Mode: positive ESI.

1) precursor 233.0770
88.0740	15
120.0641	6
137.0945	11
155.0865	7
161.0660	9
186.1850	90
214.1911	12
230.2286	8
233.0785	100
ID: Best ion formula, uncertain: C11H14NaO4+. This scan alone may not settle the call. RT 198 s.

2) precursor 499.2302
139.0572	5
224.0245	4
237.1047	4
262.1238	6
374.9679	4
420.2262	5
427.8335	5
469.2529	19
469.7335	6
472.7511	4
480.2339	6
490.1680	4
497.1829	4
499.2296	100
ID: The ion is C26H36NaO8+. This ion alone may not settle the call. RT 201 s.

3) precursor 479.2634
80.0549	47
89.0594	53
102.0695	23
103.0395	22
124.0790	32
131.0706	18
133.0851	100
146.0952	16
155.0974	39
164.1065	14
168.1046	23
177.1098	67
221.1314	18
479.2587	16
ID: The ion is C26H39O8+. This scan alone may not settle the call. RT 226 s.

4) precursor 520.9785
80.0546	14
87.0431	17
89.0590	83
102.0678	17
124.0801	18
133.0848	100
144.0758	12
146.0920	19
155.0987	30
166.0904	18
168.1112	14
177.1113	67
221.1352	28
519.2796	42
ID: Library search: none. No formula scored well. Fragments with one fitting formula: 144.0758 C5H10N3O2+, 89.0590 C4H9O2+, 87.0431 C4H7O2+. Commonly read as 89.0590 (polyethylene glycol unit), though other structures fit. RT 229 s.

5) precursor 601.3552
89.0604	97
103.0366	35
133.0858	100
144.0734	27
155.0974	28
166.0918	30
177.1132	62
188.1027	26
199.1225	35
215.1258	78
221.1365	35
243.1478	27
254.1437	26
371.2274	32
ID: Best ion formula, uncertain: C38H49O6+. This scan alone may not settle the call. RT 236 s.

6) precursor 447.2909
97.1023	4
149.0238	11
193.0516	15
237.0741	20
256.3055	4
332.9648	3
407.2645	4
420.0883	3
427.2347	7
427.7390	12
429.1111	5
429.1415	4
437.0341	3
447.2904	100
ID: Best ion formula, uncertain: C21H44NaO8+. This ion alone may not settle the call. RT 244 s.

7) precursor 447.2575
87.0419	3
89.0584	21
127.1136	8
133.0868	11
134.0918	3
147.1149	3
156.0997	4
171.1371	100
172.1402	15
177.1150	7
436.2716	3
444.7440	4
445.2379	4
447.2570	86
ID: Best ion formula, uncertain: C20H40NaO9+. This ion alone may not settle the call. Estimated probability 0.72. RT 303 s.
Assigned peaks: 447.2570: C20H40NaO9+ precursor | 171.1371: C10H19O2+

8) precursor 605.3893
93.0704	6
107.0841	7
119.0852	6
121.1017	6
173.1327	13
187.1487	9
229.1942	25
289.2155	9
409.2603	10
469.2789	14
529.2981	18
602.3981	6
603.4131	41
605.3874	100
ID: Best ion formula, uncertain: C29H58NaO11+. This ion alone may not settle the call. RT 355 s.

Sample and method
Source: Homo sapiens
MS platform: maXis impact HD
Preparation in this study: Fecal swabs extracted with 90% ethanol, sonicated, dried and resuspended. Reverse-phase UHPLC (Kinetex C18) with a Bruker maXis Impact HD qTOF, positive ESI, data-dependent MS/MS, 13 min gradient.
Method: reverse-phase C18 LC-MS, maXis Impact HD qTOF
Material: stool (fecal swab)
Extract: 90% ethanol-water
Data set: American Gut Phase 1 - Metabolomics
Tags: human, stool, fecal, metabolome
Accession: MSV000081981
